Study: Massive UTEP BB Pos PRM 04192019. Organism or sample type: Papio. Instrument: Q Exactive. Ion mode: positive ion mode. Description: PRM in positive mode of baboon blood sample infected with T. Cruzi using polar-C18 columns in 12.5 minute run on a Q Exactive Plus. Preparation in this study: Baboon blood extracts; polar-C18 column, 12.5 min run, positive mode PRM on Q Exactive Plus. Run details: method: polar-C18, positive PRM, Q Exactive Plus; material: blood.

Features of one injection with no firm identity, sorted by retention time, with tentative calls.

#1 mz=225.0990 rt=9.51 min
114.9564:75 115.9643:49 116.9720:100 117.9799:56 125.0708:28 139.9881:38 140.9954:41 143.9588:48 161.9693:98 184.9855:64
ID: Reads as inorganic or metal-containing ion. This scan alone may not settle the call.

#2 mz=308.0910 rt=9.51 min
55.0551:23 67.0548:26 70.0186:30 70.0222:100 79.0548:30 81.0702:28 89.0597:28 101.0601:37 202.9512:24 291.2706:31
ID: Ion formula probably C18H14NO4+. This scan alone may not settle the call.

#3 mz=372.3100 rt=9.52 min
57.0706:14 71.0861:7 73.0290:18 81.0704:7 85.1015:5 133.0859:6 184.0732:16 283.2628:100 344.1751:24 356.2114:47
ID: Ion formula probably C21H42NO4+.
Fragment ions: 283.2628: C18H35O2+ (C3H7NO2 lost); 85.1015: C6H13+; 81.0704: C6H9+; 73.0290: C3H5O2+; 71.0861: C5H11+; 57.0706: C4H9+

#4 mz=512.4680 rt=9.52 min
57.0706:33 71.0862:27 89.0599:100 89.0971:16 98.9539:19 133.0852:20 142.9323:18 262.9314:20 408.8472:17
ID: Ion formula probably C31H62NO4+.
Fragment ions: 89.0971: C5H13O+; 71.0862: C5H11+; 57.0706: C4H9+

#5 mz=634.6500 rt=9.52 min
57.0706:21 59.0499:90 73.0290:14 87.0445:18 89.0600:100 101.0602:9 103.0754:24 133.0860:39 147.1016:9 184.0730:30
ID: Small ions: 89.0600 C4H9O2+, 87.0445 C4H7O2+, 73.0290 C3H5O2+, 59.0499 C3H7O+, 57.0706 C4H9+. Commonly read as 89.0600 (polyethylene glycol unit), though other structures fit. No confident formula. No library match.

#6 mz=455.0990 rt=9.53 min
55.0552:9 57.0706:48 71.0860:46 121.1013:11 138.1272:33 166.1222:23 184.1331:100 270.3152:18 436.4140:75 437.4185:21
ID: Small ions: 121.1013 C9H13+, 71.0860 C5H11+, 57.0706 C4H9+, 55.0552 C4H7+. No confident formula. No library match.

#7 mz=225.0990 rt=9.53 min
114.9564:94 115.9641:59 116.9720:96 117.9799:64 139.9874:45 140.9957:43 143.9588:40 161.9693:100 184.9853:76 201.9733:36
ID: Reads as inorganic or metal-containing ion. This scan alone may not settle the call.

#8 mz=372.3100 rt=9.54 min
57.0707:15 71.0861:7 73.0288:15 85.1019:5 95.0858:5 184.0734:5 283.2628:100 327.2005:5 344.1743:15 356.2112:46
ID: Ion formula probably C21H42NO4+. This scan alone may not settle the call.
Fragment ions: 283.2628: C18H35O2+ (C3H7NO2 lost); 95.0858: C7H11+; 85.1019: C6H13+; 73.0288: C3H5O2+; 71.0861: C5H11+; 57.0707: C4H9+
